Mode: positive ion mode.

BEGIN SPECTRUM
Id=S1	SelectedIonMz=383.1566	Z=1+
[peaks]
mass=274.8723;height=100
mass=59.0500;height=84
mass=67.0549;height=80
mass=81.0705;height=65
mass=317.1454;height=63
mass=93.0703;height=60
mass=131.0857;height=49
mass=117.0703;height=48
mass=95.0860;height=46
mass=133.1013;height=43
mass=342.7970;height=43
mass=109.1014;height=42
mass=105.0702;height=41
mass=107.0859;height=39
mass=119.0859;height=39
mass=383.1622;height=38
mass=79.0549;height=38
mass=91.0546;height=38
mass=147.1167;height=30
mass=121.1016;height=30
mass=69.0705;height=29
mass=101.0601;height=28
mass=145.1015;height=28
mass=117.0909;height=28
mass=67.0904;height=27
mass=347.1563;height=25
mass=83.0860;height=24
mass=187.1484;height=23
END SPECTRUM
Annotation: Mass differences fit C12H20O10 to 59.0500. By mass alone: 145.1015 C11H13+, 133.1013 C10H13+, 131.0857 C10H11+, 121.1016 C9H13+, 119.0859 C9H11+, 117.0703 C9H9+, 109.1014 C8H13+, 107.0859 C8H11+, 105.0702 C8H9+, 101.0601 C5H9O2+, 95.0860 C7H11+, 93.0703 C7H9+, 91.0546 C7H7+, 83.0860 C6H11+, 81.0705 C6H9+, 79.0549 C6H7+, 69.0705 C5H9+, 67.0549 C5H7+. Often a marker: 91.0546 (benzyl or tropylium); isomers are possible. RT 30.4 min.

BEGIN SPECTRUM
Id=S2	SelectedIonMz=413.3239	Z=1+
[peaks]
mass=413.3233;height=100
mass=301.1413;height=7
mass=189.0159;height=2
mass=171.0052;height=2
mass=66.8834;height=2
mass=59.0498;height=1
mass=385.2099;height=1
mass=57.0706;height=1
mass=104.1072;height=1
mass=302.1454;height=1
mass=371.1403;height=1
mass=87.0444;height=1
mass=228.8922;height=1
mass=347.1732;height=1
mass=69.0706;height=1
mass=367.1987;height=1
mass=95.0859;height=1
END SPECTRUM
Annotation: Ion formula C22H46NaO5+; adduct and structure open. Another ion of the same compound would help confirm this. RT 30.3 min.

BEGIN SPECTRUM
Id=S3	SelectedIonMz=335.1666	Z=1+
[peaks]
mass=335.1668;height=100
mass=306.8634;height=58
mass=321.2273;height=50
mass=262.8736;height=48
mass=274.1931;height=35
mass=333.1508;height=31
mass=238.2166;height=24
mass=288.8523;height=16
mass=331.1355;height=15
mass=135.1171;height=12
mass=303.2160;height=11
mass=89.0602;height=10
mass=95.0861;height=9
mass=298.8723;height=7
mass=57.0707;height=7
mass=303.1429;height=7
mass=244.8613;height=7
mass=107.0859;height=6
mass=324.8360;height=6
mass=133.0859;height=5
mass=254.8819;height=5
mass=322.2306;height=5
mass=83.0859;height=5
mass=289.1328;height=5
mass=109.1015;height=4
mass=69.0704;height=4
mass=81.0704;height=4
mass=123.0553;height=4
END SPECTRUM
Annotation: By mass alone: 135.1171 C10H15+, 133.0859 C6H13O3+, 123.0553 C6H7N2O+, 109.1015 C8H13+, 107.0859 C8H11+, 95.0861 C7H11+, 89.0602 C4H9O2+, 83.0859 C6H11+, 81.0704 C6H9+, 69.0704 C5H9+. Often a marker: 89.0602 (polyethylene glycol unit); isomers are possible. RT 30.4 min.

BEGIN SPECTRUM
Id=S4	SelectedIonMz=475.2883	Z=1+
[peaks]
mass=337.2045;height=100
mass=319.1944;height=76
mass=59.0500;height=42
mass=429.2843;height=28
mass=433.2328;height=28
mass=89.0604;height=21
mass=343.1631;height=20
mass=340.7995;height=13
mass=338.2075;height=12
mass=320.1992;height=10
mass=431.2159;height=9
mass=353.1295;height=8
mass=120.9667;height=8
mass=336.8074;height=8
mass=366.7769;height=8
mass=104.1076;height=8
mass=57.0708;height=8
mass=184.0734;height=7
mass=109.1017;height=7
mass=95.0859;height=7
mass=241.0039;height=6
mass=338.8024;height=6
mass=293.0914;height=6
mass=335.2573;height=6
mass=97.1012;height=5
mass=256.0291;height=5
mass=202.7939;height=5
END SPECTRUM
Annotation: Mass differences fit CH2O2 to 429.2843. By mass alone: 109.1017 C8H13+, 104.1076 C5H14NO+, 97.1012 C7H13+, 95.0859 C7H11+, 89.0604 C4H9O2+. Often a marker: 89.0604 (polyethylene glycol unit); isomers are possible. RT 30.4 min.

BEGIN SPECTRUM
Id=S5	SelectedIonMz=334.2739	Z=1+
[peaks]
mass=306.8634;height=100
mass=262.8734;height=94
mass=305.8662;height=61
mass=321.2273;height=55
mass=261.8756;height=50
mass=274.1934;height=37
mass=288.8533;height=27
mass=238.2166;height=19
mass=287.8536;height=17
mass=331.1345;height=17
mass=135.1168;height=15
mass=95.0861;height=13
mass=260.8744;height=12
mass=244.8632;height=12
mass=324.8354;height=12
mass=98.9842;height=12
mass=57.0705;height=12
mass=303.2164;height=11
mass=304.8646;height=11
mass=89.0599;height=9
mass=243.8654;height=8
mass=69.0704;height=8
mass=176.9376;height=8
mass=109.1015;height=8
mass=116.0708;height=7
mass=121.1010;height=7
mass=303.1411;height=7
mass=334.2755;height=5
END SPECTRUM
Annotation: By mass alone: 135.1168 C10H15+, 116.0708 C5H10NO2+, 109.1015 C8H13+, 95.0861 C7H11+, 89.0599 C4H9O2+, 69.0704 C5H9+, 57.0705 C4H9+. RT 30.4 min.

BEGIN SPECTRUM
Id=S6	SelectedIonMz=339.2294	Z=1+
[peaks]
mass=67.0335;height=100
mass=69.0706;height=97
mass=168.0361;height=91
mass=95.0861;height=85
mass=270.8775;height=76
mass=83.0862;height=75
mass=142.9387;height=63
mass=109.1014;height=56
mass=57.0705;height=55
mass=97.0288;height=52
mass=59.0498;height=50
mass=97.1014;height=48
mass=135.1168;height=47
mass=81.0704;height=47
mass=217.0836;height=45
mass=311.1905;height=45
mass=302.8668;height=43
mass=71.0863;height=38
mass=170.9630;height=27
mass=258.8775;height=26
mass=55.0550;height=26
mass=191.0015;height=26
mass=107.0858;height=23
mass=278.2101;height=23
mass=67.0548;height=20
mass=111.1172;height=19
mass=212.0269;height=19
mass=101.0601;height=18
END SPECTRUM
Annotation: By mass alone: 135.1168 C10H15+, 111.1172 C8H15+, 109.1014 C8H13+, 107.0858 C8H11+, 101.0601 C5H9O2+, 97.1014 C7H13+, 97.0288 C5H5O2+, 95.0861 C7H11+, 83.0862 C6H11+, 81.0704 C6H9+, 71.0863 C5H11+, 69.0706 C5H9+, 67.0548 C5H7+, 59.0498 C3H7O+, 57.0705 C4H9+. RT 30.3 min.

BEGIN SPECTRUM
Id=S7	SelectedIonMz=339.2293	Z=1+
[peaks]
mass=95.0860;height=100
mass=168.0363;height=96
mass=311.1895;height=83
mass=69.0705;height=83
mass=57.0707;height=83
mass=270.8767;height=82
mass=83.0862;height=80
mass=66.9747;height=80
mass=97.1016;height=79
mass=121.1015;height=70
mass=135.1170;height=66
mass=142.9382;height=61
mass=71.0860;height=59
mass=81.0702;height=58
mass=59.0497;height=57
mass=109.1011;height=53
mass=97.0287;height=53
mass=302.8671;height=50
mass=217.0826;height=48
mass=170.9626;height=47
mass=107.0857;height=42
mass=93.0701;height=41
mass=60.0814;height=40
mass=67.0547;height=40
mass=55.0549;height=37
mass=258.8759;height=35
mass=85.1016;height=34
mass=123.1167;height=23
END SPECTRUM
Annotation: By mass alone: 135.1170 C10H15+, 121.1015 C9H13+, 109.1011 C8H13+, 107.0857 C8H11+, 97.1016 C7H13+, 97.0287 C5H5O2+, 95.0860 C7H11+, 93.0701 C7H9+, 85.1016 C6H13+, 83.0862 C6H11+, 81.0702 C6H9+, 71.0860 C5H11+, 69.0705 C5H9+, 67.0547 C5H7+, 60.0814 C3H10N+, 59.0497 C3H7O+, 55.0549 C4H7+. RT 30.4 min.

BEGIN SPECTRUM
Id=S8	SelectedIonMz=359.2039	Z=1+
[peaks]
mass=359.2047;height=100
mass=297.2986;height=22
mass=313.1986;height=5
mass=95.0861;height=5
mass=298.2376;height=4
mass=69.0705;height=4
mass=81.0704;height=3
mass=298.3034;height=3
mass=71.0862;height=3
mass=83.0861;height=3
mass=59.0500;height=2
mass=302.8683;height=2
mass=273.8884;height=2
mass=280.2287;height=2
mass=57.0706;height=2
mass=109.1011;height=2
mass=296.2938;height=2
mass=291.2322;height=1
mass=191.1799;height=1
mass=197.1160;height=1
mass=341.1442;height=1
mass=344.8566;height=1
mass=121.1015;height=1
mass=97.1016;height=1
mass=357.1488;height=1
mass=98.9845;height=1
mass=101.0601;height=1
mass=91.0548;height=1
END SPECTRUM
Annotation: Tentative composition C16H32NaO7+. This spectrum alone may not be enough to confirm it. RT 30.3 min.

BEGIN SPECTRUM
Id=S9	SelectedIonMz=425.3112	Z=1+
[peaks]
mass=59.0500;height=100 <C3H7O+>
mass=117.0913;height=25 <C6H13O2+>
mass=101.0602;height=13 <C5H9O2+>
mass=57.0344;height=9 <C3H5O+>
mass=365.1928;height=8
mass=89.0603;height=6 <C4H9O2+ (piece *COC(C)CO)>
END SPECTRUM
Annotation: [M+H]+ of C21H44O8, probably PPG (7), CC(O)COC(C)COC(C)COC(C)COC(C)COC(C)COC(C)CO. Class: Organooxygen compounds. Confidence 0.71. RT 30.4 min.
Possible structures for C21H44O8 [M+H]+ (probability): PPG (7), CC(O)COC(C)COC(C)COC(C)COC(C)COC(C)COC(C)CO: 0.71; none of these: 0.29

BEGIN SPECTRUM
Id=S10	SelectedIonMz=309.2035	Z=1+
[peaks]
mass=309.2036;height=100 <C16H30NaO4+ (precursor)>
mass=59.0499;height=64 <C3H7O+>
mass=117.0914;height=11 <C6H13O2+ loss of C10H17NaO2>
mass=221.1509;height=6
mass=111.0420;height=5 <C4H8NaO2+ loss of C12H22O2>
mass=181.0857;height=5
mass=57.0342;height=5 <C3H5O+>
mass=294.8351;height=4
mass=111.1173;height=4 <C8H15+ loss of C8H15NaO4>
mass=67.0629;height=3
END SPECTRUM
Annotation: Tentatively 2,2,4-Trimethyl-1,3-pentadienol diisobutyrate, CC(C)C(=O)OCC(C)(C)C(OC(=O)C(C)C)C(C)C (C16H30O4, [M+Na]+). Confidence 0.52. RT 30.4 min.
Possible structures for C16H30O4 [M+Na]+ (probability): 2,2,4-Trimethyl-1,3-pentadienol diisobutyrate, CC(C)C(=O)OCC(C)(C)C(OC(=O)C(C)C)C(C)C: 0.52; none of these: 0.48

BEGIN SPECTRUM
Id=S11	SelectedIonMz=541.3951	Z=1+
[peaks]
mass=59.0500;height=100 <C3H7O+>
mass=89.0602;height=55 <C4H9O2+>
mass=133.0861;height=24 <C6H13O3+>
mass=221.9510;height=23
mass=117.0912;height=23 <C6H13O2+>
mass=101.0602;height=22 <C5H9O2+>
mass=71.0864;height=14 <C5H11+>
mass=57.0343;height=13 <C3H5O+>
mass=57.0707;height=13 <C4H9+>
mass=85.1019;height=12 <C6H13+>
mass=277.9775;height=12
mass=499.1794;height=11
mass=479.1557;height=10
mass=218.9398;height=9
END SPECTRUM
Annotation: Likely PPG (9), CC(O)COC(C)COC(C)COC(C)COC(C)COC(C)COC(C)COC(C)COC(C)CO or a close isomer (C27H56O10, [M+H]+). Class: Organooxygen compounds. Confidence 0.77. RT 30.4 min.
Possible structures for C27H56O10 [M+H]+ (probability): PPG (9), CC(O)COC(C)COC(C)COC(C)COC(C)COC(C)COC(C)COC(C)COC(C)CO: 0.49; none of these: 0.51

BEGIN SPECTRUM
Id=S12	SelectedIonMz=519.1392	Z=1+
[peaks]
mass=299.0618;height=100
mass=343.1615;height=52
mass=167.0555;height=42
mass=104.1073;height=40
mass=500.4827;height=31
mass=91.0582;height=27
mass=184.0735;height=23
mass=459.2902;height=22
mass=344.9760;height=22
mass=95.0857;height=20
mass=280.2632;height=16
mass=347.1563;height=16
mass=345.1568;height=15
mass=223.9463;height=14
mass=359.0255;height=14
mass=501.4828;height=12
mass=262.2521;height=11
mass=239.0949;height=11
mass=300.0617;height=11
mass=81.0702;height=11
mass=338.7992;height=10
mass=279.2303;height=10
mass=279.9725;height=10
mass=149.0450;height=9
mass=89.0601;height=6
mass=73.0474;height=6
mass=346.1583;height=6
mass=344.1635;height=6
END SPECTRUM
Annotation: Likely metal adduct ion. Confidence 0.80. RT 30.3 min.

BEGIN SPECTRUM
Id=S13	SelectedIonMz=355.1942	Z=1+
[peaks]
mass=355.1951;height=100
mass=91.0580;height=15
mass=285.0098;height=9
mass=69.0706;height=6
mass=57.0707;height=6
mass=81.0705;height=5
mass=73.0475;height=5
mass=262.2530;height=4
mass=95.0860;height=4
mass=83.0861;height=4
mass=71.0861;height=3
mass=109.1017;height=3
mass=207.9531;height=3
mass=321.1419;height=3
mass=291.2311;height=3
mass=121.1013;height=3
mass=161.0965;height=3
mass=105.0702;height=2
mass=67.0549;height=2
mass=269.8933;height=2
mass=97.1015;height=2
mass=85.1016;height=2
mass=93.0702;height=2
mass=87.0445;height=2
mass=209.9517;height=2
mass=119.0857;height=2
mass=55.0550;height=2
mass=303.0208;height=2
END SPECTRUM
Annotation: By mass alone: 121.1013 C9H13+, 119.0857 C9H11+, 109.1017 C8H13+, 105.0702 C8H9+, 97.1015 C7H13+, 95.0860 C7H11+, 93.0702 C7H9+, 87.0445 C4H7O2+, 85.1016 C6H13+, 83.0861 C6H11+, 81.0705 C6H9+, 71.0861 C5H11+, 69.0706 C5H9+, 67.0549 C5H7+, 55.0550 C4H7+. RT 30.3 min.

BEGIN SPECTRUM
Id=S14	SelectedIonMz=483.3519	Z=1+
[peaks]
mass=59.0499;height=100 <C3H7O+>
mass=104.1074;height=78
mass=117.0913;height=18 <C6H13O2+>
mass=101.0601;height=15 <C5H9O2+>
mass=184.0731;height=11 <C9H12O4+•>
mass=57.0343;height=9 <C3H5O+>
mass=89.0602;height=9 <C4H9O2+>
mass=66.9638;height=7
mass=311.2589;height=6
mass=105.1109;height=6
mass=133.0860;height=6 <C6H13O3+>
mass=86.0970;height=5
END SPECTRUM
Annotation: Tentatively CC(O)COC(C)COC(C)COC(C)COCC(C)OCC(C)OCC(C)OCC(C)O or a related isomer (C24H50O9, [M+H]+). Confidence 0.50. RT 30.4 min.
Possible structures for C24H50O9 [M+H]+ (probability): PPG (8), CC(O)COC(C)COC(C)COC(C)COC(C)COC(C)COC(C)COC(C)CO: 0.30; CC(O)COC(C)COC(C)COC(C)COCC(C)OCC(C)OCC(C)OCC(C)O: 0.09; none of these: 0.61

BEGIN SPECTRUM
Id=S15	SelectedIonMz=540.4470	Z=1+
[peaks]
mass=89.0602;height=100
mass=59.0499;height=89 <C3H7O+>
mass=133.0860;height=55
mass=71.0861;height=30 <C5H11+>
mass=117.0913;height=23 <C6H13O2+>
mass=57.0707;height=22 <C4H9+>
mass=99.0445;height=13 <C5H7O2+>
mass=85.1016;height=13 <C6H13+>
mass=101.0600;height=12 <C5H9O2+>
mass=177.1123;height=10
mass=115.0757;height=6 <C6H11O2+>
mass=73.0654;height=5 <C4H9O+>
mass=83.0858;height=5 <C6H11+>
mass=104.1073;height=5
mass=90.9774;height=4
mass=57.0342;height=4 <C3H5O+>
END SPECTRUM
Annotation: Tentatively CCCCCCCCCCCCCCOCCOCCOCCOCCOCCOCCOCCO or a related isomer (C28H58O8, [M+NH4]+). Class: Organooxygen compounds. Confidence 0.52. RT 30.4 min.
Possible structures for C28H58O8 [M+NH4]+ (probability): CCCCCCCCCCCCCCOCCOCCOCCOCCOCCOCCOCCO: 0.29; CCCCCCCCCCCCOCC(C)OCC(C)OCCOCCOCCOCCOCCO: 0.17; CCCCCCCCCCCCCOCC(C)OCCOCCOCCOCCOCCOCCO: 0.10; none of these: 0.44

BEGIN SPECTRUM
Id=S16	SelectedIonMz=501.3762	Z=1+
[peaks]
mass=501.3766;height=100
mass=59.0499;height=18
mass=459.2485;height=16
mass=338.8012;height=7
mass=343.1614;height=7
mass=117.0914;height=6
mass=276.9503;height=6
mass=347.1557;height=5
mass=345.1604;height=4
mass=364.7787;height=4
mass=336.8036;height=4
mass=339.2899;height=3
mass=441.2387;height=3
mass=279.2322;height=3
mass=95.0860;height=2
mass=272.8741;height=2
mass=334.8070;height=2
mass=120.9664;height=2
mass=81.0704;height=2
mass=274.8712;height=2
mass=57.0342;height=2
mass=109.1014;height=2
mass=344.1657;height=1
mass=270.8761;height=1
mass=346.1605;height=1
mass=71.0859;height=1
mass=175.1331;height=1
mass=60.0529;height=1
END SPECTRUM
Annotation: Tentative composition C26H54NaO7+. Another ion of the same compound would help confirm this. RT 30.5 min.

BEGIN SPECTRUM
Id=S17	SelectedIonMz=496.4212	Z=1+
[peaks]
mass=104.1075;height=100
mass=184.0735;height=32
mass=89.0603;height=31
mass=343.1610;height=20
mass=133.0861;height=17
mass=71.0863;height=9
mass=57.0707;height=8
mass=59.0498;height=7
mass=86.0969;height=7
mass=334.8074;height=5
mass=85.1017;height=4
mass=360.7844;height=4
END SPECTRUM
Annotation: By mass alone: 133.0861 C6H13O3+, 104.1075 C5H14NO+, 89.0603 C4H9O2+, 86.0969 C5H12N+, 71.0863 C5H11+, 59.0498 C3H7O+. Often a marker: 133.0861 (polyethylene glycol unit), 104.1075 (choline), 89.0603 (polyethylene glycol unit); isomers are possible. RT 30.3 min.

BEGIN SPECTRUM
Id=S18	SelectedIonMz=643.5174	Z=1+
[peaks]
mass=500.4831;height=100 <C34H62NO+ loss of C2H10NO4P>
mass=262.2532;height=49 <C18H32N+>
mass=518.4927;height=25
mass=280.2636;height=18 <C18H34NO+>
mass=501.4850;height=14
mass=95.0858;height=9 <C7H11+>
mass=81.0703;height=7 <C6H9+>
mass=89.0602;height=7
END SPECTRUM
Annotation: Tentatively CCCCCCCCCC=CCCC=CC(O)C(COP(=O)(O)CCN)NC(=O)CCCCCCCCCCCCCCC or a related isomer (C36H71N2O5P, [M+H]+). Class: Sphingolipids. Confidence 0.52. RT 30.4 min.
Possible structures for C36H71N2O5P [M+H]+ (probability): CCCCCCCCCC=CCCC=CC(O)C(COP(=O)(O)CCN)NC(=O)CCCCCCCCCCCCCCC: 0.38; none of these: 0.62

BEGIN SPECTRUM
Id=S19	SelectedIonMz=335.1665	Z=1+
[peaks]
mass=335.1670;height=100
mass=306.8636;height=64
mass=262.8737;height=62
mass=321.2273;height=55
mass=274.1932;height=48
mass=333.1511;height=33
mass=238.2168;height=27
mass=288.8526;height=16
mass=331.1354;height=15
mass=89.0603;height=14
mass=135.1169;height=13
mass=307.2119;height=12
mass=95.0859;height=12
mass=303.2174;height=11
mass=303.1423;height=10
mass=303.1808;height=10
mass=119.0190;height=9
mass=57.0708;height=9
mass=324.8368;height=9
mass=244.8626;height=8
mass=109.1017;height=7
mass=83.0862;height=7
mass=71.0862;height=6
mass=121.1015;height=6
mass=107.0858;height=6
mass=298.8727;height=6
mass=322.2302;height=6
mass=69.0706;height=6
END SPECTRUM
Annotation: Mass differences fit CH4O to 303.1423. By mass alone: 135.1169 C10H15+, 121.1015 C9H13+, 109.1017 C8H13+, 107.0858 C8H11+, 95.0859 C7H11+, 89.0603 C4H9O2+, 83.0862 C6H11+, 71.0862 C5H11+, 69.0706 C5H9+. Often a marker: 89.0603 (polyethylene glycol unit); isomers are possible. RT 30.3 min.

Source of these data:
Species: Bathymodiolus childressi
Instrument: Q Exactive
Preparation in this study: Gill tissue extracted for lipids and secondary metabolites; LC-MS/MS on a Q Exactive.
Material: gill tissue
Project: Bathymodiolus comp
Keywords: metabolomics
